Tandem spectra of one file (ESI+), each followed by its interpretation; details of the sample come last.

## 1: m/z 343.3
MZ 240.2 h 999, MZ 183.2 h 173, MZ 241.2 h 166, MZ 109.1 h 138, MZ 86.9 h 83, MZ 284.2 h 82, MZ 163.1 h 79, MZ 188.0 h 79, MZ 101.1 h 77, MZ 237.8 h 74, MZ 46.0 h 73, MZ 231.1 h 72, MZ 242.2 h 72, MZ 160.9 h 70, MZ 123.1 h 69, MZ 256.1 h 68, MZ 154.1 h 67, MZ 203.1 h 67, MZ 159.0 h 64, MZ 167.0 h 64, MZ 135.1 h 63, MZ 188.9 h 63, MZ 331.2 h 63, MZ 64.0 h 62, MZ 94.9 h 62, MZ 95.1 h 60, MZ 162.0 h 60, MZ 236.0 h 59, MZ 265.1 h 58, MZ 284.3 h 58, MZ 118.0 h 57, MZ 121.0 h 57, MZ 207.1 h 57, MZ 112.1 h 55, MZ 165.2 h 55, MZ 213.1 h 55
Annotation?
Tentative composition C19H39N2O3+. Likely class: Carboxylic acids and derivatives. Retention 302 s.

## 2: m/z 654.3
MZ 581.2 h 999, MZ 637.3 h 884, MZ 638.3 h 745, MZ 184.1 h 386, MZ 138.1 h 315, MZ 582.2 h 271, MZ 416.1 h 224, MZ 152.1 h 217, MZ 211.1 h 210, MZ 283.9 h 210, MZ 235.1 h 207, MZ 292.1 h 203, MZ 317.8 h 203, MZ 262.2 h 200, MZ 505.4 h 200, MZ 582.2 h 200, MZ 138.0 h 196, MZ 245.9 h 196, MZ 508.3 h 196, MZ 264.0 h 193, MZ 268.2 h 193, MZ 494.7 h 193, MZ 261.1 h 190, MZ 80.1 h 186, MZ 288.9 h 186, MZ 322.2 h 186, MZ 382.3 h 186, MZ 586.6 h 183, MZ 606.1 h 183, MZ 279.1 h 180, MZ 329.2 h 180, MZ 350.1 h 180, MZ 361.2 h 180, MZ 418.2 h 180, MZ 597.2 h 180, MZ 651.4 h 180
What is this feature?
Tentative composition C33H54NO8P2+. The call may need more than this one scan. Retention 436 s.

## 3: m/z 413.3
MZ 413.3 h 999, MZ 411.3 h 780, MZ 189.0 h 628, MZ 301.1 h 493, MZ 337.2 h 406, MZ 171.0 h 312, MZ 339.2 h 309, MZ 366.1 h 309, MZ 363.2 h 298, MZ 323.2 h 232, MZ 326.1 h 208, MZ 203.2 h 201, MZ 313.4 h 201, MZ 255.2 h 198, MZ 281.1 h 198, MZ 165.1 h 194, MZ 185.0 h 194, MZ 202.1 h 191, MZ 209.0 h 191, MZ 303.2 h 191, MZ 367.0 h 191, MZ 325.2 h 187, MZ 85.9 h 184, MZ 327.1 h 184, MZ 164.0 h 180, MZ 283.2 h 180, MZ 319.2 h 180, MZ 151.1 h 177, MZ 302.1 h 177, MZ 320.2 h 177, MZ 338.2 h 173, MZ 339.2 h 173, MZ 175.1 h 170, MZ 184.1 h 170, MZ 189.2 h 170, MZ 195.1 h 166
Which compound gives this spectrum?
Tentative composition C24H38NaO4+. This scan alone may not settle the call. Retention 540 s.

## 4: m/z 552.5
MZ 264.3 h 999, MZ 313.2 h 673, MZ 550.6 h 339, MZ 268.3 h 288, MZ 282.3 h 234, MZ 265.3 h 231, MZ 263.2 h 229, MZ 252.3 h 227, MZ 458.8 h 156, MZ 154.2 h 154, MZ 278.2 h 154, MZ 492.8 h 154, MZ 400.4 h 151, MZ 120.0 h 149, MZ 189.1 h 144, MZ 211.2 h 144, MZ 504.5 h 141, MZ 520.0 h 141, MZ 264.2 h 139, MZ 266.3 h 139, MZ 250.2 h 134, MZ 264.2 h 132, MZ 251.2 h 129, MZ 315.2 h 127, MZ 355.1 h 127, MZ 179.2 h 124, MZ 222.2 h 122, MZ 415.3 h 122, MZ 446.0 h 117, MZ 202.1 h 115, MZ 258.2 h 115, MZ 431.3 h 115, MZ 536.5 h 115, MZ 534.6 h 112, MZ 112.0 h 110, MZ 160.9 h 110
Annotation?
Tentatively the lipid Cer 35:1;O2 (C35H69NO3, [M+H]+). Retention 705 s.

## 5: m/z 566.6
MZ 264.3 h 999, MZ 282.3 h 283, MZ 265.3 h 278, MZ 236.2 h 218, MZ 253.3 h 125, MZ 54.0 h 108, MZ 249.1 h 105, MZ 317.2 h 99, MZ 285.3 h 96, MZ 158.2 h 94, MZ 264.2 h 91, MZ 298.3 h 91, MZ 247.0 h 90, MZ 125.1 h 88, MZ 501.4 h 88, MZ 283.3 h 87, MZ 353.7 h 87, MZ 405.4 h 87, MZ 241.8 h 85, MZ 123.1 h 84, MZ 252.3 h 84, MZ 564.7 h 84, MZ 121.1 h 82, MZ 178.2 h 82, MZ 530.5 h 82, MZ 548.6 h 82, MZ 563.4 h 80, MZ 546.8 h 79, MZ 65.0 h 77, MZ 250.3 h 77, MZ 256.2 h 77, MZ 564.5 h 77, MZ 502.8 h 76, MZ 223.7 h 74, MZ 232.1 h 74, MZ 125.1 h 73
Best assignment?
Tentative composition C36H72NO3+. Retention 725 s.

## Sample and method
Organism: Homo sapiens
Instrument: maXis
Preparation in this study: Sputum extracted sequentially with ethyl acetate then methanol, dried, redissolved in methanol. Bruker maXis qTOF, ESI positive, data-dependent MS/MS, water/acetonitrile gradient with 0.1% formic acid, 840 s run.
Material: sputum
Clinical group: cystic fibrosis
Extract: ethyl acetate then methanol
Method: LC-MS/MS positive mode, maXis qTOF
Study: Longitudinal CF Sputum Through Exacerbation UPLC-MS/MS
Accession: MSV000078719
